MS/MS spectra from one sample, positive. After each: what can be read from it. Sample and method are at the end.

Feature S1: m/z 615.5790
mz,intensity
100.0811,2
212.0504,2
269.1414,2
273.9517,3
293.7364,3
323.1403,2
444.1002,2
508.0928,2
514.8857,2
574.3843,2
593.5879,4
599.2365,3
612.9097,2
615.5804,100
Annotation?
Best ion formula, uncertain: C38H76N2NaO2+. Another ion of the same compound would help confirm this. Retention time: 781 s.

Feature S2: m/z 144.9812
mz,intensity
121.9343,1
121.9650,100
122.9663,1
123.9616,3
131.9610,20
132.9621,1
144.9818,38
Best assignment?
Likely inorganic or metal-containing ion. Retention time: 839 s.

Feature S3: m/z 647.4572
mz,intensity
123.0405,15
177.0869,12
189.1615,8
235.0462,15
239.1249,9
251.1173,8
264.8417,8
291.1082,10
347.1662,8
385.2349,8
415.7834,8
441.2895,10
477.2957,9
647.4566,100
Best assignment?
Best ion formula, uncertain: C42H64O3P+. This scan alone may not settle the call. Retention time: 825 s.

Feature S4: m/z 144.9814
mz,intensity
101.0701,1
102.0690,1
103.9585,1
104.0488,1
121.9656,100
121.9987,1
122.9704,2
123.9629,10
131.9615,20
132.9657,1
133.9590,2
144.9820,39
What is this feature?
Likely inorganic or metal-containing ion. Retention time: 769 s.

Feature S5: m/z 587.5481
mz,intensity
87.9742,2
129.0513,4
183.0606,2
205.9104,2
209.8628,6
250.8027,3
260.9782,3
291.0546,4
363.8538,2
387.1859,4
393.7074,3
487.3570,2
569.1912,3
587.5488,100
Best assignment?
The ion is C36H72N2NaO2+. Another ion of the same compound would help confirm this. Retention time: 786 s.

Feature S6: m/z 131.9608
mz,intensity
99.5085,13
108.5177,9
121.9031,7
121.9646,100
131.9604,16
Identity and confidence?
Likely inorganic or metal-containing ion. This scan alone may not settle the call. Retention time: 830 s.

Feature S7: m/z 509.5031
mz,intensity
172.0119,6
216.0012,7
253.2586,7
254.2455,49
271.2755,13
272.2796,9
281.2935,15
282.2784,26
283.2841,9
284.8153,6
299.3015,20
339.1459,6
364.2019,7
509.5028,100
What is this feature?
Tentatively N-[2-(tetradecanoylamino)ethyl]hexadecanamide, CCCCCCCCCCCCCCCC(=O)NCCNC(=O)CCCCCCCCCCCCC or a related isomer (C32H64N2O2, [M+H]+). This scan alone may not settle the call. Retention time: 800 s.
Peaks:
- 254.2455 = C16H32NO+
- 271.2755 = C16H35N2O+
- 281.2935 = C18H37N2+
- 282.2784 = C18H36NO+
- 509.5028 = C32H65N2O2+ (precursor)
Chance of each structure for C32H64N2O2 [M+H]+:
- 0.62 N-[2-(tetradecanoylamino)ethyl]hexadecanamide, CCCCCCCCCCCCCCCC(=O)NCCNC(=O)CCCCCCCCCCCCC
- 0.38 none of these

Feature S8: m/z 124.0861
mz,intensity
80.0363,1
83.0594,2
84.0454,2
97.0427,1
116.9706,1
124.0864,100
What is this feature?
The ion is C6H10N3+. This scan alone may not settle the call. Retention time: 821 s.

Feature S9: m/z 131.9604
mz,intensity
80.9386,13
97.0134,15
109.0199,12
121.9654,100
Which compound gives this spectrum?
Likely inorganic or metal-containing ion. This scan alone may not settle the call. Retention time: 779 s.

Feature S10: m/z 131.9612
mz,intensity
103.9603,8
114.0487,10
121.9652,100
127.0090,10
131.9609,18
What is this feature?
Likely inorganic or metal-containing ion. This scan alone may not settle the call. Retention time: 816 s.

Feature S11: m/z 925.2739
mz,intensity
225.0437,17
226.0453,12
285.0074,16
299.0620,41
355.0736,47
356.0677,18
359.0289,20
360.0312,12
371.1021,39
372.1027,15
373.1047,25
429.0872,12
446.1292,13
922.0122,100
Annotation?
Likely siloxane background ion. This scan alone may not settle the call. Retention time: 845 s.

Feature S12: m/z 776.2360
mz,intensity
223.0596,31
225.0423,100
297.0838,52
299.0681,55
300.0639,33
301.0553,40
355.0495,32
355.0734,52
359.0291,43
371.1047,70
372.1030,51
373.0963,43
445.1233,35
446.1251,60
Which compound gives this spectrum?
Likely siloxane background ion. This scan alone may not settle the call. Retention time: 765 s.

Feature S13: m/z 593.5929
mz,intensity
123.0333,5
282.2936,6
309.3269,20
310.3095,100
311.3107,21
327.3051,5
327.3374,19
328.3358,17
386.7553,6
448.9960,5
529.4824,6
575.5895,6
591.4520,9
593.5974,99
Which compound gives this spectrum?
Ion C38H77N2O2+, likely [M+H]+ of C38H76N2O2; structure open. This scan alone may not settle the call. Retention time: 782 s.
Peaks:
- 309.3269 = C20H41N2+
- 310.3095 = C20H40NO+
- 327.3374 = C20H43N2O+
- 575.5895 = C38H75N2O+ (loss of H2O)
- 593.5974 = C38H77N2O2+ (precursor)
Chance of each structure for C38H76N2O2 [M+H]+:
- 0.36 CCCCCCCCCCCCCCCCCC(=O)NCCNC(=O)CCCCCCCCCCCCCCCCC
- 0.04 CC(C)CCCCCCCCCCCCCCC(=O)NCCNC(=O)CCCCCCCCCCCCCCC(C)C
- 0.60 none of these

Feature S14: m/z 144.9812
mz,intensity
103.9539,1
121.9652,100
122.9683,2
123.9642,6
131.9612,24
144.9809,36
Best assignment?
Likely inorganic or metal-containing ion. Retention time: 809 s.

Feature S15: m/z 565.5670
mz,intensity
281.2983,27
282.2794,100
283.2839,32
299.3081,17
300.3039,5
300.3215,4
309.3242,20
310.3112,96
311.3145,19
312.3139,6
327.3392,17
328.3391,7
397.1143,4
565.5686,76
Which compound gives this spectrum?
Likely N-[2-(hexadecanoylamino)ethyl]octadecanamide, CCCCCCCCCCCCCCCCCC(=O)NCCNC(=O)CCCCCCCCCCCCCCC or a close isomer (C36H72N2O2, [M+H]+). Retention time: 788 s.
Peaks:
- 282.2794 = C18H36NO+
- 309.3242 = C20H41N2+
- 310.3112 = C20H40NO+
- 565.5686 = C36H73N2O2+ (precursor)
Chance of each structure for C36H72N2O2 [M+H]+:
- 0.72 N-[2-(hexadecanoylamino)ethyl]octadecanamide, CCCCCCCCCCCCCCCCCC(=O)NCCNC(=O)CCCCCCCCCCCCCCC
- 0.28 none of these

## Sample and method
Organism or sample type: Citrus sinensis
Mass spectrometer: maXis 4G
Sample: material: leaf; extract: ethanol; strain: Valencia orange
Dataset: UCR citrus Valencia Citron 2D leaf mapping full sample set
